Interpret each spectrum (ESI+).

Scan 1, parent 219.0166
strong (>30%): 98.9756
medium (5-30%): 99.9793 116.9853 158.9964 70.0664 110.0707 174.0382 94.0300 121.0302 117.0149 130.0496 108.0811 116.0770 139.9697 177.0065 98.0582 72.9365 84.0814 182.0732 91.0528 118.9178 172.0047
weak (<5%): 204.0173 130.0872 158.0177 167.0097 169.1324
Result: Likely inorganic or metal-containing ion. This scan alone may not settle the call. Elutes at 0.9 min.

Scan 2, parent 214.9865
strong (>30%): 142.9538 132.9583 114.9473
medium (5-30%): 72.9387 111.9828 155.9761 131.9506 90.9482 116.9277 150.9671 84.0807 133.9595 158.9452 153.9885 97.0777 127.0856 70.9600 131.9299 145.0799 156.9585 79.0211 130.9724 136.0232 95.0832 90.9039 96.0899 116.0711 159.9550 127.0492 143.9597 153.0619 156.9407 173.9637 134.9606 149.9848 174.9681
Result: Likely inorganic or metal-containing ion. Elutes at 0.8 min.

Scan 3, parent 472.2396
strong (>30%): 229.1168 [C10H17N2O4+] 454.2303 [C20H32N5O7+ loss of H2O] 208.1072 [C10H14N3O2+] 183.1130 [C9H15N2O2+] 359.1549 [C14H23N4O7+] 209.0919 [C10H13N2O3+] 181.0982 180.1118 [C9H14N3O+] 455.2342 [C20H33N5O7+•] 360.1585 102.0552 [C4H8NO2+] 211.1058 338.1374 199.1075 [C9H15N2O3+] 213.1230 [C10H17N2O3+]
medium (5-30%): 155.0820 [C7H11N2O2+] 118.0862 [C5H12NO2+] 355.1606 [C15H23N4O6+] 216.1216 [C10H18NO4+] 472.2408 [C20H34N5O8+ precursor] 344.1822 284.1241 [C12H18N3O5+] 226.1172 [C10H16N3O3+] 227.1034 [C10H15N2O4+] 70.0673 187.0716 [C7H11N2O4+] 438.2220 211.1423 337.1537 [C18H19N5O2+•] 84.0455 230.1188 356.1631 263.1064 295.1679 [C18H21N3O+•] 390.2029 233.0692
Result: C20H34N5O8+; most likely C20H33N5O8 as [M+H]+. No structure assigned. Elutes at 2.0 min.
Chance of each structure for C20H33N5O8 [M+H]+: 15% CC(C)C(NC(=O)C(CCC(=O)O)NC(=O)C1CCCN1C(=O)C(N)CCC(N)=O)C(=O)O (in silico) | 85% not listed

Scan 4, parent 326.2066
strong (>30%): 213.1219 [C10H17N2O3+] 116.0701 [C5H10NO2+]
medium (5-30%): 70.0670 183.1485 [C10H19N2O+] 214.1270 86.0970 [C5H12N+] 264.1212 211.1436 [C11H19N2O2+] 161.0688 120.0828 98.0608 [C5H8NO+] 229.1535 [C11H21N2O3+ loss of C5H7NO] 132.0800 [C9H10N+] 246.1078
weak (<5%): 162.0894 284.0492 283.0703 126.0544 [C6H8NO2+] 99.0553 [C4H7N2O+] 215.1309 230.1109 245.8862 206.0551 292.1166 122.0751
Result: Tentatively Ile-Pro-Pro, CCC(C)C(N)C(=O)N1CCCC1C(=O)N1CCCC1C(=O)O or a related isomer (C16H27N3O4, [M+H]+). Class: Polypeptides. Elutes at 0.8 min.
Chance of each structure for C16H27N3O4 [M+H]+: 34% Ile-Pro-Pro, CCC(C)C(N)C(=O)N1CCCC1C(=O)N1CCCC1C(=O)O | 30% Leu-Pro-Pro, CC(C)CC(N)C(=O)N1CCCC1C(=O)N1CCCC1C(=O)O | 36% not listed

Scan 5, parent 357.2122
strong (>30%): 244.1273 [C10H18N3O4+] 147.0754 [C5H11N2O3+] 245.1115 [C10H17N2O5+]
medium (5-30%): 130.0490 [C5H8NO3+] 70.0672 245.1313 227.1027 [C10H15N2O4+] 116.0698 [C5H10NO2+] 129.1051 209.0886 [C5H13N4O5+] 181.0988 101.0698 [C4H9N2O+] 71.0701 102.0547 [C4H8NO2+] 195.0756 [C9H11N2O3+] 148.0780 211.1108 84.0821 140.0696 [C7H10NO2+] 86.0983 208.1096 180.1094 219.0976 [C8H15N2O5+] 141.1062 117.0794 199.1089 85.0412 84.0450 [C4H6NO+]
weak (<5%): 223.1526 [C10H23O5+] 225.0310 313.2064 235.0734 241.0808 [C10H13N2O5+] 237.0302 176.9583 233.1129 [C9H17N2O5+]
Result: C16H29N4O5+; most likely C16H28N4O5 as [M+H]+. No structure assigned. Elutes at 1.6 min.
Chance of each structure for C16H28N4O5 [M+H]+: 15% Ile-Pro-Gln, CCC(C)C(N)C(=O)N1CCCC1C(=O)NC(CCC(N)=O)C(=O)O | 5% Leu-Pro-Gln, CC(C)CC(N)C(=O)N1CCCC1C(=O)NC(CCC(N)=O)C(=O)O | 3% CCC(C)C(N)C(=O)N1CCCC1C(=O)NCC(=O)NC(C)C(=O)O (in silico) | 77% not listed

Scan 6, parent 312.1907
strong (>30%): 213.1227 [C10H17N2O3+ loss of C5H9NO] 116.0705 [C5H10NO2+]
medium (5-30%): 169.1323 [C9H17N2O+] 70.0671 214.1239 98.0607 [C5H8NO+] 72.0817 [C4H10N+] 197.1260
weak (<5%): 192.9633 171.1096 84.0462 144.0634 233.0673 215.1380 170.1329 286.2058 120.0830 159.0977
Result: Tentatively Val-pro-pro, CC(C)C(N)C(=O)N1CCCC1C(=O)N1CCCC1C(=O)O or a related isomer (C15H25N3O4, [M+H]+). This scan alone may not settle the call. Elutes at 0.7 min.
Chance of each structure for C15H25N3O4 [M+H]+: 40% Val-pro-pro, CC(C)C(N)C(=O)N1CCCC1C(=O)N1CCCC1C(=O)O | 4% CCCC(N)C(=O)N1CCCC1C(=O)N1CCCC1C(=O)O (in silico) | 56% not listed

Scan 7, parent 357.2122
strong (>30%): 244.1284 [C10H18N3O4+] 147.0765 [C5H11N2O3+]
medium (5-30%): 130.0493 [C5H8NO3+] 245.1288 70.0653 [C4H8N+] 86.0963 [C5H12N+] 227.1002 183.1491 [C10H19N2O+] 357.2098 [C16H29N4O5+ precursor] 98.0594 [C5H8NO+]
weak (<5%): 181.0947 211.1416 84.0805 101.0698 131.0524 198.1245 95.0633 148.0589 244.1652
Result: Tentatively Ile-Pro-Gln, CCC(C)C(N)C(=O)N1CCCC1C(=O)NC(CCC(N)=O)C(=O)O or a related isomer (C16H28N4O5, [M+H]+). Elutes at 0.7 min.
Chance of each structure for C16H28N4O5 [M+H]+: 38% Ile-Pro-Gln, CCC(C)C(N)C(=O)N1CCCC1C(=O)NC(CCC(N)=O)C(=O)O | 20% Leu-Pro-Gln, CC(C)CC(N)C(=O)N1CCCC1C(=O)NC(CCC(N)=O)C(=O)O | 42% not listed

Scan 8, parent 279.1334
strong (>30%): 136.0751 [C8H10NO+] 116.0708 [C5H10NO2+]
medium (5-30%): 119.0489 [C8H7O+] 98.9758 91.0554 70.0657 [C4H8N+] 137.0792
weak (<5%): 158.9972 120.0510
Result: Tentatively tyrosyl-proline, NC(Cc1ccc(O)cc1)C(=O)N1CCCC1C(=O)O or a related isomer (C14H18N2O4, [M+H]+). Class: Carboxylic acids and derivatives. This scan alone may not settle the call. Elutes at 1.3 min.
Chance of each structure for C14H18N2O4 [M+H]+: 64% tyrosyl-proline, NC(Cc1ccc(O)cc1)C(=O)N1CCCC1C(=O)O | 36% not listed

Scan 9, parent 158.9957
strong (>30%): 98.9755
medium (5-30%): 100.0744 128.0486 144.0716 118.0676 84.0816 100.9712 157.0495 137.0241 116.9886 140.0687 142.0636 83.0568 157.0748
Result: Losses from the precursor: C2H4O2 to 98.9755. Formula: undetermined. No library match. Elutes at 1.0 min.

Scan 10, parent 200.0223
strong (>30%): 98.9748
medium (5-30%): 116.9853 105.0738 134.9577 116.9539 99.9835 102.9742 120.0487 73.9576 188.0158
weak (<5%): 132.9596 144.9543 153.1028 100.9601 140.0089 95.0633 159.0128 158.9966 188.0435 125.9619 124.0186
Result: Likely inorganic or metal-containing ion. This scan alone may not settle the call. Elutes at 1.2 min.

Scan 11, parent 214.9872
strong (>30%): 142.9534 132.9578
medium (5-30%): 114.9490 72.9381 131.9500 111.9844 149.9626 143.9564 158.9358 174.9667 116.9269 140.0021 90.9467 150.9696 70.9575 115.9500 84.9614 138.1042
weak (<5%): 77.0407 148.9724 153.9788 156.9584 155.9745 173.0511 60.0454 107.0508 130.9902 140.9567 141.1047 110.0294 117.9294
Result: Likely inorganic or metal-containing ion. Elutes at 1.5 min.

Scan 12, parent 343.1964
strong (>30%): 147.0765 [C5H11N2O3+] 244.1275 [C10H18N3O4+ loss of C5H9NO] 136.0609 [C4H10NO4+] 70.0659 [C4H8N+] 230.1152
medium (5-30%): 181.0976 [C9H13N2O2+] 130.0483 227.1012 [C10H15N2O4+] 102.0551 [C4H8NO2+] 169.1326 [C9H17N2O+] 215.1369 209.0912 [C10H13N2O3+] 84.0449 [C4H6NO+] 199.1072 [C9H15N2O3+] 245.1324 133.0600 [C4H9N2O3+] 86.0981 72.0813 [C4H10N+] 197.1314 213.0863 [C9H13N2O4+] 141.1010 [C7H13N2O+] 129.0990 183.1083 [C4H15N4O4+] 71.0704 130.0654 [C9H8N+] 231.1165 229.1559 283.0418
weak (<5%): 110.0706 [C5H8N3+] 127.0490 [C5H7N2O2+] 249.1431 [C10H21N2O5+ loss of C5H6N2] 310.1112 343.1960 [C15H27N4O5+ precursor] 226.1374 115.0871 198.1245
Result: C15H27N4O5+; most likely C15H26N4O5 as [M+H]+. No structure assigned. Elutes at 0.7 min.
Chance of each structure for C15H26N4O5 [M+H]+: 48% Val-Pro-Gln, CC(C)C(N)C(=O)N1CCCC1C(=O)NC(CCC(N)=O)C(=O)O | 52% not listed

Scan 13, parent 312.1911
strong (>30%): 213.1225 [C10H17N2O3+ loss of C5H9NO]
medium (5-30%): 70.0666 169.1332 [C9H17N2O+] 116.0702 [C5H10NO2+] 214.1250 197.1264 98.0603 [C5H8NO+] 84.0446 [C4H6NO+] 120.0804 [C8H10N+]
weak (<5%): 170.9090 156.0821
Result: Tentatively Val-pro-pro, CC(C)C(N)C(=O)N1CCCC1C(=O)N1CCCC1C(=O)O or a related isomer (C15H25N3O4, [M+H]+). This scan alone may not settle the call. Elutes at 1.2 min.
Chance of each structure for C15H25N3O4 [M+H]+: 36% Val-pro-pro, CC(C)C(N)C(=O)N1CCCC1C(=O)N1CCCC1C(=O)O | 6% Pro-Val-Pro, CC(C)C(NC(=O)C1CCCN1)C(=O)N1CCCC1C(=O)O | 58% not listed

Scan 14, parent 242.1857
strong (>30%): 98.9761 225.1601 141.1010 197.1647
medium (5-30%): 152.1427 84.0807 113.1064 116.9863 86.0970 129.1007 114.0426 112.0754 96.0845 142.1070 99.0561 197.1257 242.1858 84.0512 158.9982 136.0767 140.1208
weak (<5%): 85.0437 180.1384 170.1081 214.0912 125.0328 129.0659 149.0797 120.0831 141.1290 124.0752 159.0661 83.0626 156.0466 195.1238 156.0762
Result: Losses from the precursor: NH3 to 225.1601, CH3NO to 197.1647. By mass alone: 152.1427 C10H18N+, 113.1064 C6H13N2+, 99.0561 C4H7N2O+, 86.0970 C5H12N+, 84.0807 C5H10N+. Commonly read as 84.0807 (lysine or pipecolate immonium), though other structures fit. Formula: undetermined. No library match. Elutes at 1.0 min.

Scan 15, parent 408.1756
strong (>30%): 245.1117 [C10H17N2O5+] 136.0750 [C8H10NO+]
medium (5-30%): 70.0661 246.1166 148.0593 [C5H10NO4+] 137.0784 408.1750 [C19H26N3O7+ precursor]
weak (<5%): 119.0491 [C8H7O+] 233.1282 [C13H17N2O2+] 147.0428 [C9H7O2+]
Result: Likely Tyr-Pro-Glu, NC(Cc1ccc(O)cc1)C(=O)N1CCCC1C(=O)NC(CCC(=O)O)C(=O)O or a close isomer (C19H25N3O7, [M+H]+). Class: Polypeptides. Elutes at 1.9 min.
Chance of each structure for C19H25N3O7 [M+H]+: 75% Tyr-Pro-Glu, NC(Cc1ccc(O)cc1)C(=O)N1CCCC1C(=O)NC(CCC(=O)O)C(=O)O | 25% not listed

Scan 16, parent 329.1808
strong (>30%): 230.1125 [C9H16N3O4+ loss of C5H9NO]
medium (5-30%): 70.0668 213.0863 [C9H13N2O4+] 120.0811 [C8H10N+] 133.0602 [C4H9N2O3+] 231.1156 127.0855 [C6H11N2O+] 169.1318 116.0708 [C5H10NO2+] 292.1161 166.0860 [C9H12NO2+] 264.1250 72.0809 [C4H10N+] 217.1225
weak (<5%): 214.1232 155.0801 [C7H11N2O2+] 98.0604 [C5H8NO+] 197.1277 [C10H17N2O2+] 71.0689 132.0789 109.0769 143.0578 246.1124 131.0476 229.1526 247.1149 178.0866 139.0888 126.0528 215.1386 109.0284 127.0382 268.9772 138.0578 157.0936
Result: Tentatively Val-Pro-Asn, CC(C)C(N)C(=O)N1CCCC1C(=O)NC(CC(N)=O)C(=O)O or a related isomer (C14H24N4O5, [M+H]+). Elutes at 0.6 min.
Chance of each structure for C14H24N4O5 [M+H]+: 39% Val-Pro-Asn, CC(C)C(N)C(=O)N1CCCC1C(=O)NC(CC(N)=O)C(=O)O | 61% not listed

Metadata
Sample origin: Pseudomonas aeruginosa
Mass spectrometer: impact
Preparation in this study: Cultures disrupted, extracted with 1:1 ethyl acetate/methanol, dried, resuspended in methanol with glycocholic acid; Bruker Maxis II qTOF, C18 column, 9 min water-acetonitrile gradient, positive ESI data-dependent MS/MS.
This injection: time: 72 h; strain: PAO1; setting: static 24-well plate, 37 C; medium: LB
Title: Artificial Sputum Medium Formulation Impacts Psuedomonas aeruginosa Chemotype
